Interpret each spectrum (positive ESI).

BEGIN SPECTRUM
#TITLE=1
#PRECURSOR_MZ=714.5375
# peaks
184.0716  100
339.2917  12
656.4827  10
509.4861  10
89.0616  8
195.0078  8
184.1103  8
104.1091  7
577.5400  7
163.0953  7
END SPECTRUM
Best ion formula, uncertain: C38H78NNaO7P+. This ion alone may not settle the call. (p = 0.79). Retention 9.1 min.
Assigned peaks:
  163.0953: C7H15O4+

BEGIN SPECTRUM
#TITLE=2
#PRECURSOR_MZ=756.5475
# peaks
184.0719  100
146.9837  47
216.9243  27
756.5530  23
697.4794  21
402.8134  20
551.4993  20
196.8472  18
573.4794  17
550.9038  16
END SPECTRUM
Best ion formula, uncertain: C40H80NNaO8P+. Retention 12.1 min.

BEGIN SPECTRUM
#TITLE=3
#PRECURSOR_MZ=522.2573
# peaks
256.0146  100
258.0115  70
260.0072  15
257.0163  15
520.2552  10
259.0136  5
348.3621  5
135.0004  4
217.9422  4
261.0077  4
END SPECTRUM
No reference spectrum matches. Formula candidates: C25H42NNaO7P+ (69% of fragment height). Retention 8.4 min.

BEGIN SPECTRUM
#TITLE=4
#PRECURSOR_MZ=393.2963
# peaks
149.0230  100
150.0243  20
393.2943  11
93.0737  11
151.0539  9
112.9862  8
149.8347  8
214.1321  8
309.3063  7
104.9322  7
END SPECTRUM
Best ion formula, uncertain: C22H42NaO4+. This scan alone may not settle the call. Retention 9.7 min.

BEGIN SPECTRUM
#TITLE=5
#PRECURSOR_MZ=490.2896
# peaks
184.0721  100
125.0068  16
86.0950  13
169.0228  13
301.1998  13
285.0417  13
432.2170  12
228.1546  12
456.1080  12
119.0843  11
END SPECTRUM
Best ion formula, uncertain: C22H46NNaO7P+. Retention 6.2 min.

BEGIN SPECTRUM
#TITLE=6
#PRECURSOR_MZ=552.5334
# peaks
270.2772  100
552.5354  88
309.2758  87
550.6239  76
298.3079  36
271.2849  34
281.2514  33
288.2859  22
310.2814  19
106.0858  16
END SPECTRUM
Best ion formula, uncertain: C35H70NO3+. Much of the strong signal is not assigned to this ion. Retention 10.7 min.

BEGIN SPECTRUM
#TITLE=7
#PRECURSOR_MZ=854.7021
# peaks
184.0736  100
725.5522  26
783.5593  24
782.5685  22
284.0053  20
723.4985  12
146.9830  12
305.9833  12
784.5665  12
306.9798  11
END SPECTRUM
Probably PC O-42:3, C50H96NO7P, as [M+H]+. This scan alone may not settle the call. (p = 0.70). Retention 9.8 min.
Assigned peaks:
  146.9830: C4H4O4P+
  725.5522: C42H78O7P+

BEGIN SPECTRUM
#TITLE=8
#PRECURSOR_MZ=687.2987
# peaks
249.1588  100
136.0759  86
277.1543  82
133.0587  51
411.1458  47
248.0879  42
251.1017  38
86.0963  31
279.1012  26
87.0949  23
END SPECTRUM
Best ion formula, uncertain: C32H43N6O11+. (p = 0.57). Retention 3.1 min.
Structure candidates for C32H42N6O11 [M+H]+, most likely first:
  CC(C)CC(NC(=O)C(N)Cc1ccc(O)cc1)C(=O)NC(CC(=O)O)C(=O)NC(CC(N)=O)C(=O)NC(Cc1ccc(O)cc1)C(=O)O, p=0.13
  CC(C)CC(NC(=O)C(N)Cc1ccc(O)cc1)C(=O)NC(Cc1ccc(O)cc1)C(=O)NC(CC(=O)O)C(=O)NC(CC(N)=O)C(=O)O, p=0.09
  CCC(C)C(NC(=O)C(CC(=O)O)NC(=O)C(N)Cc1ccc(O)cc1)C(=O)NC(CC(N)=O)C(=O)NC(Cc1ccc(O)cc1)C(=O)O, p=0.05
  CCC(C)C(NC(=O)C(Cc1ccc(O)cc1)NC(=O)C(Cc1ccc(O)cc1)NC(=O)C(N)CC(=O)O)C(=O)NC(CC(N)=O)C(=O)O, p=0.03
  something else, p=0.70
Assigned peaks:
  86.0963: C5H12N+
  136.0759: C8H10NO+
  248.0879: C8H14N3O6+
  249.1588: C14H21N2O2+
  251.1017: C12H15N2O4+
  277.1543: C15H21N2O3+
  279.1012: C18H15O3+

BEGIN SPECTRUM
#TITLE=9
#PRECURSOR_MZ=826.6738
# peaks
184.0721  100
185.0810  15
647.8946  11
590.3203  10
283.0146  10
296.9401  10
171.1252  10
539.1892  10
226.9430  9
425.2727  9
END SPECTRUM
Tentatively the lipid PC O-40:3 (C48H92NO7P, [M+H]+). This scan alone may not settle the call. (p = 0.65). Retention 7.8 min.
Assigned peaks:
  185.0810: C9H13O4+

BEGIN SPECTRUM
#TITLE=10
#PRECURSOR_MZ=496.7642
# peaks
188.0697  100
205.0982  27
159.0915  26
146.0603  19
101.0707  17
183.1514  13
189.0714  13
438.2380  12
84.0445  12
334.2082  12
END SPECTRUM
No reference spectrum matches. No confident formula. By mass alone: 159.0915 C10H11N2+, 101.0707 C4H9N2O+, 84.0445 C4H6NO+. Commonly read as 159.0915 (tryptophan immonium), though other structures fit. Retention 3.3 min.

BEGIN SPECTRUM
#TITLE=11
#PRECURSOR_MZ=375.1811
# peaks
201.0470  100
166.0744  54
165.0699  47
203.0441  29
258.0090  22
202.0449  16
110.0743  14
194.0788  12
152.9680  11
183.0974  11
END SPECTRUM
Tentatively Hydroxyzine, OCCOCCN1CCN(C(c2ccccc2)c2ccc(Cl)cc2)CC1 (C21H27ClN2O2, [M+H]+). Class: Benzene and substituted derivatives. (p = 0.62). Retention 4.8 min.
Structure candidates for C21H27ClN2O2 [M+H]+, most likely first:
  Hydroxyzine, OCCOCCN1CCN(C(c2ccccc2)c2ccc(Cl)cc2)CC1, p=0.62
  something else, p=0.38
Assigned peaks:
  165.0699: C13H9+
  201.0470: C13H10Cl+

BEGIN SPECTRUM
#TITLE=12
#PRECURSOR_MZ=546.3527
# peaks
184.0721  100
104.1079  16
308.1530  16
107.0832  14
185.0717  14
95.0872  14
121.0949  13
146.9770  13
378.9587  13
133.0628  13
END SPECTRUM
Best ion formula, uncertain: C28H53NO7P+. This scan alone may not settle the call. Retention 6.6 min.

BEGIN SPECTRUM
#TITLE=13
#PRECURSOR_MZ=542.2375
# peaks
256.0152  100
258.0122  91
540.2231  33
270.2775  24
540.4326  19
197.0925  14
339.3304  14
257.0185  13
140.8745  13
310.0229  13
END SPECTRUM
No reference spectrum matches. No confident formula. Retention 7.9 min.

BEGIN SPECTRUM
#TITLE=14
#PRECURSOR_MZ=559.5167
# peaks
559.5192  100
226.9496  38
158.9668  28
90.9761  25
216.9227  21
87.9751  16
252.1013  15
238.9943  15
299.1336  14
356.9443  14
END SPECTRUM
Best ion formula, uncertain: C34H68N2NaO2+. This ion alone may not settle the call. Much of the strong signal is not assigned to this ion. Retention 12.9 min.

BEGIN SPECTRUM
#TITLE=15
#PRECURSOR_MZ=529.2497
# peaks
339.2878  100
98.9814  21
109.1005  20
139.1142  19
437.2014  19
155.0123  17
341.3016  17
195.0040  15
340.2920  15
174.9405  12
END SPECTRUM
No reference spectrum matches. No confident formula. By mass alone: 109.1005 C8H13+. Retention 7.1 min.

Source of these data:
Sample origin: Homo sapiens
Instrument: maXis
Preparation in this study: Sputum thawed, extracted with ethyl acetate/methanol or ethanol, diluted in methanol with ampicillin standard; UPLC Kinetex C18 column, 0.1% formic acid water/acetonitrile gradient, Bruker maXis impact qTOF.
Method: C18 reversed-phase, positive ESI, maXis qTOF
Material: sputum
Study: Cross Sectional CF Sputum Samples
Keywords: cystic fibrosis, sputum
